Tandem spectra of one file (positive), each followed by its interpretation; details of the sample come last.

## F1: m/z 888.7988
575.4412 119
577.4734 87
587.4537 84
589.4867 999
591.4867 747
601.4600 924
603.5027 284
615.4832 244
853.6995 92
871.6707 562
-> Tentative composition C56H106NO6+. It comes off at 28.0 min.

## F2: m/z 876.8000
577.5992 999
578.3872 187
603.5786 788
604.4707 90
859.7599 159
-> Composition C55H106NO6+; not identified further. A better scan would help confirm this. It comes off at 28.0 min.

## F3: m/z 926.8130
269.1500 45
287.1796 97 C22H23+
341.2518 32
603.5106 53
605.5121 999 C38H69O5+
625.4428 223
627.4807 221
909.7093 431
-> Tentative composition C59H108NO6+. It comes off at 28.0 min.

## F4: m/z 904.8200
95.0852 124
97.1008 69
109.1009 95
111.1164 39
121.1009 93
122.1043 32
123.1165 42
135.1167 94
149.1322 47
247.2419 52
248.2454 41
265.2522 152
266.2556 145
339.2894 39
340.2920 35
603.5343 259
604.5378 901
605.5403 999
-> Tentative composition C57H108NO6+. The selected precursor is its M+2 isotope peak. It comes off at 28.0 min.

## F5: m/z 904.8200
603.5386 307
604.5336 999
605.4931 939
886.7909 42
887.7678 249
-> Tentative composition C57H108NO6+. The selected precursor is its M+2 isotope peak. It comes off at 28.0 min.

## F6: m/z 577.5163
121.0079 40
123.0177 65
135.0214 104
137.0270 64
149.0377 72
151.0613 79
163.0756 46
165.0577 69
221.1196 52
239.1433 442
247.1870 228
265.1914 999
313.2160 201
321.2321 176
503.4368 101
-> Composition C37H69O4+; not identified further. A better scan would help confirm this. It comes off at 28.1 min.

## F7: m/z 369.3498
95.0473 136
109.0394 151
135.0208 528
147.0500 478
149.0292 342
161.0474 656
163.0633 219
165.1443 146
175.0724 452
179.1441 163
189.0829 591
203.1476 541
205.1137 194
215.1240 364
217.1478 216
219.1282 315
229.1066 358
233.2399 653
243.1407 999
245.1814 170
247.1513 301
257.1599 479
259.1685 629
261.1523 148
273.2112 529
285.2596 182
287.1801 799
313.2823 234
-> Composition C27H45+; not identified further. A better scan would help confirm this. Some main peaks are unassigned, so the spectrum may be mixed. It comes off at 28.1 min.

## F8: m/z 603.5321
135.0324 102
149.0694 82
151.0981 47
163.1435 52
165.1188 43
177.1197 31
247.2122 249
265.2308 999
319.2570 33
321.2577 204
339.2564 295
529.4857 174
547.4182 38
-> Tentative composition C39H71O4+. Some main peaks are unassigned, so the spectrum may be mixed. It comes off at 28.1 min.

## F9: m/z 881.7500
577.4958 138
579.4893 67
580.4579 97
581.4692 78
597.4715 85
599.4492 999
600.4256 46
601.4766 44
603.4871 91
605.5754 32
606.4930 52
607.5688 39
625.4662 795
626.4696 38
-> Composition C55H102NaO6+; not identified further. A better scan would help confirm this. Some main peaks are unassigned, so the spectrum may be mixed. It comes off at 28.1 min.

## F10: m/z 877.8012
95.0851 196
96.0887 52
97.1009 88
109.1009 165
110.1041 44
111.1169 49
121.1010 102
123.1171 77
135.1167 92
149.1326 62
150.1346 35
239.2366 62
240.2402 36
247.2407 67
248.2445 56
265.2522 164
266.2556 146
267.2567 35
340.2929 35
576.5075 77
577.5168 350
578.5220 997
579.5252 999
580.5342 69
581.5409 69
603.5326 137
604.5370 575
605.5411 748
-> Tentative composition C55H106NO6+. The selected precursor is its M+1 isotope peak. It comes off at 28.1 min.

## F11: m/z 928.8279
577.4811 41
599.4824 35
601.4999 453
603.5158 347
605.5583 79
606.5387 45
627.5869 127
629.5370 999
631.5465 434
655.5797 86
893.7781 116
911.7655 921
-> Composition C59H110NO6+; not identified further. Some main peaks are unassigned, so the spectrum may be mixed. It comes off at 28.2 min.

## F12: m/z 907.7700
599.5087 37
601.5011 41
603.5333 124
604.5232 39
605.5233 81 C40H70NaO2+
606.5397 54
607.5287 43
623.5161 422
624.8470 60
625.5171 999
626.4773 58
627.4908 304
651.5310 59 C41H72NaO4+
889.8123 30
-> C57H104NaO6+; most likely C57H104O6 as [M+Na]+. No structure assigned. Class: Glycerolipids. A better scan would help confirm this. It comes off at 28.2 min.

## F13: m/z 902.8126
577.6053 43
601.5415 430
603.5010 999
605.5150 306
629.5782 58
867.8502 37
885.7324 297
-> Composition C57H108NO6+; not identified further. A better scan would help confirm this. It comes off at 28.2 min.

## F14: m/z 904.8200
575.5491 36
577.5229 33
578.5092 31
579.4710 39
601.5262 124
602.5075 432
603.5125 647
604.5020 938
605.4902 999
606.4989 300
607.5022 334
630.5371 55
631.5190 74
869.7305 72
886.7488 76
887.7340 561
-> Tentative composition C57H108NO6+. The selected precursor is its M+2 isotope peak. It comes off at 28.2 min.

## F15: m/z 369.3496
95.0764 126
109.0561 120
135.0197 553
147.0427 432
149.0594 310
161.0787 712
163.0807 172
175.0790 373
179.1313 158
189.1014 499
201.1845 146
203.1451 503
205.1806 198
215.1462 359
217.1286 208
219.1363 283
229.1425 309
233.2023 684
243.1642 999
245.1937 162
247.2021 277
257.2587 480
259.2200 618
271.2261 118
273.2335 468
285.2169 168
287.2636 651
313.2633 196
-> Tentative composition C27H45+. A better scan would help confirm this. Some main peaks are unassigned, so the spectrum may be mixed. It comes off at 28.2 min.

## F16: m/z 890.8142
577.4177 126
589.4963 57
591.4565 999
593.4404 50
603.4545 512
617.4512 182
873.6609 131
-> Tentative composition C56H108NO6+. Some main peaks are unassigned, so the spectrum may be mixed. It comes off at 28.3 min.

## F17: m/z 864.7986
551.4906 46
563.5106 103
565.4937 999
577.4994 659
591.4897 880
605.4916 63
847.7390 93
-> Tentative composition C54H106NO6+. Some main peaks are unassigned, so the spectrum may be mixed. It comes off at 28.3 min.

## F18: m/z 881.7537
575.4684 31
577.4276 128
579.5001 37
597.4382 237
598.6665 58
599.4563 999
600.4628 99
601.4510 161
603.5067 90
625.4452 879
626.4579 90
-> Composition C55H102NaO6+; not identified further. A better scan would help confirm this. Some main peaks are unassigned, so the spectrum may be mixed. It comes off at 28.3 min.

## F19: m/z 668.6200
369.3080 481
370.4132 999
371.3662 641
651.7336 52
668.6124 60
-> Tentative composition C41H82NO5+. A better scan would help confirm this. Some main peaks are unassigned, so the spectrum may be mixed. It comes off at 28.3 min.

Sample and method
Instrument: LTQ Velos ETD
Study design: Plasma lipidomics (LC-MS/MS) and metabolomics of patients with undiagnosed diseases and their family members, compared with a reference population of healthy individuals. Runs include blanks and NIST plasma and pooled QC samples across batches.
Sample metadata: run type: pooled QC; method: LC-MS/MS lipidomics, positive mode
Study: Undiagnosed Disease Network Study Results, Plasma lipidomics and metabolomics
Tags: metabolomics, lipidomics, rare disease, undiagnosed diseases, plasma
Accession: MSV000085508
